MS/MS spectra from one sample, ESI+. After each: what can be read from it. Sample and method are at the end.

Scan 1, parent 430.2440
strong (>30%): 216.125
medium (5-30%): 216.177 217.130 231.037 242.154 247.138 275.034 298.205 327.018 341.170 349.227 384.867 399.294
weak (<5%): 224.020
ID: Ion formula probably C21H36NO8+. A better scan would help confirm this. Elutes at 205 s.

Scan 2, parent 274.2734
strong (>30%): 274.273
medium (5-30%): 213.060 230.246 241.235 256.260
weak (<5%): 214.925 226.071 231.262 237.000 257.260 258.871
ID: Ion formula probably C16H36NO2+. Elutes at 317 s.

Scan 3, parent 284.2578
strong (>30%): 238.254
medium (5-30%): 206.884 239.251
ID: Composition C17H34NO2+; not identified further. Elutes at 352 s.

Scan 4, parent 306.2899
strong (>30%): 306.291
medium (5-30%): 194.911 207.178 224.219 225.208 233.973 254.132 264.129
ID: Ion formula probably C19H36N3+. A better scan would help confirm this. Elutes at 356 s.

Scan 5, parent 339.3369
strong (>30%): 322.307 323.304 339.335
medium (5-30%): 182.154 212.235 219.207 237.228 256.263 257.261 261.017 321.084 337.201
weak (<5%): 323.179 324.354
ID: Composition C21H43N2O+; not identified further. A better scan would help confirm this. Elutes at 370 s.

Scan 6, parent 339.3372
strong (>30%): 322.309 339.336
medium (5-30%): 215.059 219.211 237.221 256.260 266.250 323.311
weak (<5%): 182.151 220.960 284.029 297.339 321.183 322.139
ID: Tentatively the lipid FA 18:1 amide of 1,3-diaminopropane (C21H42N2O, [M+H]+). A better scan would help confirm this. Confidence 0.50. Elutes at 371 s.
Peaks: 237.221: C16H29O+; 322.309: C21H40NO+ (NH3 lost); 339.336: precursor

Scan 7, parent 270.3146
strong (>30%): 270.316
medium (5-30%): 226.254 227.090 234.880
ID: Composition C18H40N+; not identified further. Elutes at 375 s.

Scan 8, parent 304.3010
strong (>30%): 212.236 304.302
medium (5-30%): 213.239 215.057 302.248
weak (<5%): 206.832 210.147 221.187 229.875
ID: Composition C21H38N+; not identified further. Class: Benzene and substituted derivatives. A better scan would help confirm this. Confidence 0.96. Elutes at 387 s.
Peaks: 212.236: C14H30N+ (C7H8 lost); 304.302: precursor

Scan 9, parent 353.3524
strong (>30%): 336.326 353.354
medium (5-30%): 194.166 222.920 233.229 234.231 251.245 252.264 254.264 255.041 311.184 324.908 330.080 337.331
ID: Losses from the precursor: NH3 to 336.326. Ranked ion formulas (unconfirmed): C22H45N2O+, score 0.80. Top candidate: [M+H]+ of C22H44N2O. Elutes at 391 s.

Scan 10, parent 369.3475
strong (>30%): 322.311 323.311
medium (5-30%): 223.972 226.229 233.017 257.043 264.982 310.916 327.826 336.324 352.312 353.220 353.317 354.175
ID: Ion formula probably C22H45N2O2+. A better scan would help confirm this. Confidence 0.86. Elutes at 391 s.
Peaks: 322.311: C21H40NO+ (CH5NO lost); 353.317: C21H41N2O2+ (CH4 lost)

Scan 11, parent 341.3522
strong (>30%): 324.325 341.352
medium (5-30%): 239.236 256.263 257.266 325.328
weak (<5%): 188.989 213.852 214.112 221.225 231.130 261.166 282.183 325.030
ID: Ion formula probably C21H45N2O+. A better scan would help confirm this. Confidence 0.73. Elutes at 397 s.
Structure candidates for C21H44N2O [M+H]+, most likely first: 0.11 N-(3-aminopropyl)octadecanamide, CCCCCCCCCCCCCCCCCC(=O)NCCCN; 0.89 other
Peaks: 239.236: C16H31O+; 256.263: C16H34NO+ (C5H11N lost); 324.325: C21H42NO+ (NH3 lost); 341.352: precursor

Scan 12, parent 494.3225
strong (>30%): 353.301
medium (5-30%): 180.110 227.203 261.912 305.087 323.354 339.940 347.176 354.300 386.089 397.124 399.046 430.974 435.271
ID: Ion formula probably C24H49NO7P+. Much of the strong signal is not assigned to this ion. Elutes at 413 s.

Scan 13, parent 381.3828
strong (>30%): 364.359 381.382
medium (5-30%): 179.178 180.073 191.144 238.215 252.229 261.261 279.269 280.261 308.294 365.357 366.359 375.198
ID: Ion C24H49N2O+, likely [M+H]+ of C24H48N2O; structure open. Class: Fatty Acyls. Confidence 0.89. Elutes at 429 s.
Peaks: 238.215: C15H28NO+; 279.269: C19H35O+; 308.294: C20H38NO+ (C4H11N lost); 364.359: C24H46NO+ (NH3 lost); 381.382: precursor

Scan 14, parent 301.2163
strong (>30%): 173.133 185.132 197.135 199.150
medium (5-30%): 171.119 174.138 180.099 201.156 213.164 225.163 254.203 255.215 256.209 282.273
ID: Composition C20H29O2+; not identified further. A better scan would help confirm this. Confidence 0.97. Elutes at 433 s.
Structure candidates for C20H28O2 [M+H]+, most likely first: 0.09 dehydroabietic acid, CC(C)c1ccc2c(c1)CCC1C(C)(C(=O)O)CCCC21C; 0.05 CC(C)c1ccc2c(c1)CCC1C(C)(OC=O)CCCC21C; 0.03 C=C1CC2C1CC=C1C2CCC2C(C)(C(=O)O)CCCC12C; 0.83 other
Peaks: 173.133: C13H17+; 185.132: C14H17+; 213.164: C16H21+ (C4H8O2 lost); 225.163: C17H21+ (C3H8O2 lost); 254.203: C19H26+•

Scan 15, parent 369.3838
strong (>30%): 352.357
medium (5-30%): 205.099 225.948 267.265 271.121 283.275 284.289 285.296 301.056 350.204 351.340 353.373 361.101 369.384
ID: Ion C23H49N2O+, likely [M+H]+ of C23H48N2O; structure open. Confidence 0.74. Elutes at 438 s.
Peaks: 283.275: C17H35N2O+ (C6H14 lost); 352.357: C23H46NO+ (NH3 lost); 369.384: precursor

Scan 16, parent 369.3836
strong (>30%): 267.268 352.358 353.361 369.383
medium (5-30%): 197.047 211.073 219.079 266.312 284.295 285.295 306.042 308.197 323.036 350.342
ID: Ion C23H49N2O+, likely [M+H]+ of C23H48N2O; structure open. Confidence 0.83. Elutes at 440 s.
Peaks: 267.268: C18H35O+; 284.295: C18H38NO+ (C5H11N lost); 352.358: C23H46NO+ (NH3 lost); 369.383: precursor

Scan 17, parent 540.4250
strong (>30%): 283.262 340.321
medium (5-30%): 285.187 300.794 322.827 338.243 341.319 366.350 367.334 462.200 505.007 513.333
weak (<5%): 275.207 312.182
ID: Ion formula probably C31H58NO6+. A better scan would help confirm this. Confidence 0.79. Elutes at 453 s.
Peaks: 283.262: C18H35O2+; 312.182: C16H26NO5+; 340.321: C21H42NO2+

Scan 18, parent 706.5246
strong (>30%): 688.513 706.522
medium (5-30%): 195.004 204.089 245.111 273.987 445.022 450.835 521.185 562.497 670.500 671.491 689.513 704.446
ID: Ion formula probably C41H72NO8+. Elutes at 472 s.

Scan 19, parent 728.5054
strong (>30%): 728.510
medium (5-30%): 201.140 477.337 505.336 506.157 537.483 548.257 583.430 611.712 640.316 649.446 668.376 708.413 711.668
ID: Ion formula probably C41H71NNaO8+. This ion alone may not settle the call. Elutes at 475 s.

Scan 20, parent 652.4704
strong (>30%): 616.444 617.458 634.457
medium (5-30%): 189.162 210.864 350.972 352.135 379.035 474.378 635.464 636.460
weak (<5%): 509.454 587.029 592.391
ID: Ion formula probably C39H62N3O5+. A better scan would help confirm this. Confidence 0.76. Elutes at 481 s.
Peaks: 616.444: C39H58N3O3+ (2 H2O lost); 617.458: C39H59N3O3+•; 634.457: C39H60N3O4+ (H2O lost); 635.464: C39H61N3O4+•

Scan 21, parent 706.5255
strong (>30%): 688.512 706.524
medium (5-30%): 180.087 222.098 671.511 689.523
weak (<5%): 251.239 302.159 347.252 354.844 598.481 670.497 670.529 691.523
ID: Ion formula probably C41H72NO8+. Confidence 0.81. Elutes at 483 s.
Peaks: 180.087: C6H14NO5+; 222.098: C8H16NO6+; 302.159: C14H24NO6+; 598.481: C38H64NO4+; 671.511: C41H69NO6+•; 688.512: C41H70NO7+ (H2O lost); 689.523: C41H71NO7+•; 706.524: precursor

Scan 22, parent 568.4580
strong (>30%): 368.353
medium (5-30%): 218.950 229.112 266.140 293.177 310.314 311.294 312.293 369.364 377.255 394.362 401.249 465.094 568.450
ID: Ion formula probably C33H62NO6+. A better scan would help confirm this. Confidence 0.77. Elutes at 491 s.
Peaks: 266.140: C14H20NO4+; 311.294: C20H39O2+; 368.353: C23H46NO2+; 568.450: precursor

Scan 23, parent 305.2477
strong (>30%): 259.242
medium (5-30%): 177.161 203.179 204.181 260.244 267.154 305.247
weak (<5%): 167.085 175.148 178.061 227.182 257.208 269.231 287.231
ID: Ion C20H33O2+, likely [M+H]+ of C20H32O2; structure open. A better scan would help confirm this. Confidence 0.81. Elutes at 494 s.
Structure candidates for C20H32O2 [M+H]+, most likely first: 0.13 8(14)-Abietenic acid, CC(C)C1C=C2CCC3C(C)(C(=O)O)CCCC3(C)C2CC1; 0.08 Dihydroisopimaric acid, CCC1(C)CCC2C(=CCC3C(C)(C(=O)O)CCCC23C)C1; 0.04 8-Abietenic acid, CC(C)C1CCC2=C(CCC3C(C)(C(=O)O)CCCC23C)C1; 0.75 other
Peaks: 175.148: C13H19+; 203.179: C15H23+; 259.242: C19H31+ (CH2O2 lost); 305.247: precursor

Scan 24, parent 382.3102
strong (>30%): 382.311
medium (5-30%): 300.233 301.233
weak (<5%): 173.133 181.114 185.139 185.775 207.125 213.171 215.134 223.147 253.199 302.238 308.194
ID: Ion formula probably C26H40NO+. A better scan would help confirm this. Confidence 0.72. Elutes at 495 s.
Structure candidates for C26H39NO [M+H]+, most likely first: 0.12 C=C1CC23CCC4C(C)(C(=O)NC5CCCCC5)CCCC4(C)C2=CCC1C3; 0.88 other
Peaks: 173.133: C13H17+; 300.233: C20H30NO+ (C6H10 lost); 382.311: precursor

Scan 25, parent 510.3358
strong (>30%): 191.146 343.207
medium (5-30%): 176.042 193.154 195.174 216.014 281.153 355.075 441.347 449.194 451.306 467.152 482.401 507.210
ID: Ion formula probably C35H44NO2+. A better scan would help confirm this. Much of the strong signal is not assigned to this ion. Elutes at 496 s.

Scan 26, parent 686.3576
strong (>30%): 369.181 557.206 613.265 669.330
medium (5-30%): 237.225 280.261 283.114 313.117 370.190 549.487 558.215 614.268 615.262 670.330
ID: Ion C34H58NO9P2+, likely [M+NH4]+ of C34H54O9P2; structure open. A better scan would help confirm this. Confidence 0.74. Elutes at 497 s.
Peaks: 369.181: C19H30O5P+; 370.190: C15H34NO5P2+; 557.206: C26H39O9P2+; 669.330: C34H55O9P2+ (NH3 lost)

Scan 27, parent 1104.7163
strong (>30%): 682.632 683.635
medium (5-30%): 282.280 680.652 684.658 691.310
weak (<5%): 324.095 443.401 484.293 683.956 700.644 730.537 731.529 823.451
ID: Ion formula probably C54H107NO19P+. A better scan would help confirm this. Confidence 0.72. Elutes at 497 s.
Structure candidates for C54H106NO19P [M+H]+, most likely first: 0.24 MIPC-D (C24), CCCCCCCCCCCCCCCCCCCCCC(O)C(O)C(=O)NC(COP(=O)(O)OC1C(O)C(O)C(O)C(O)C1OC1OC(CO)C(O)C(O)C1O)C(O)C(O)CCCCCCCCCCCCCC; 0.76 other
Peaks: 282.280: C18H36NO+; 680.652: C43H86NO4+; 682.632: C42H84NO5+; 700.644: C42H86NO6+

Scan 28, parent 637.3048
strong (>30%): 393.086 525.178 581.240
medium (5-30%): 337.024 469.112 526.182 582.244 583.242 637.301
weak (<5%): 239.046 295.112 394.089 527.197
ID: Ion formula probably C33H51O8P2+. Confidence 0.58. Elutes at 499 s.
Structure candidates for C33H50O8P2 [M+H]+, most likely first: 0.47 CC(C)(C)c1ccc(OP2(=O)OCC3(CO2)COP(=O)(Oc2ccc(C(C)(C)C)cc2C(C)(C)C)OC3)c(C(C)(C)C)c1; 0.53 other
Peaks: 337.024: C11H15O8P2+; 393.086: C15H23O8P2+; 525.178: C25H35O8P2+; 581.240: C29H43O8P2+ (C4H8 lost); 637.301: precursor

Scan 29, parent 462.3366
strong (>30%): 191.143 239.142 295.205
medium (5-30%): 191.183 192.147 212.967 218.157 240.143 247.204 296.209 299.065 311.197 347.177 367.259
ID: Ion C31H44NO2+, likely [M+NH4]+ of C31H40O2; structure open. A better scan would help confirm this. Confidence 0.76. Elutes at 502 s.
Peaks: 191.143: C13H19O+; 239.142: C17H19O+; 247.204: C17H27O+; 295.205: C21H27O+

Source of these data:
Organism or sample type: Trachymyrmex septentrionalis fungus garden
Instrument: maXis
Study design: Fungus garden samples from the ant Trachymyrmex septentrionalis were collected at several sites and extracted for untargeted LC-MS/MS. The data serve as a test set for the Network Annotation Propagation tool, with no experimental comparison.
Extract: dichloromethane/methanol
Material: fungus garden
Method: C18 reversed phase, ESI, maXis Q-TOF
Dataset: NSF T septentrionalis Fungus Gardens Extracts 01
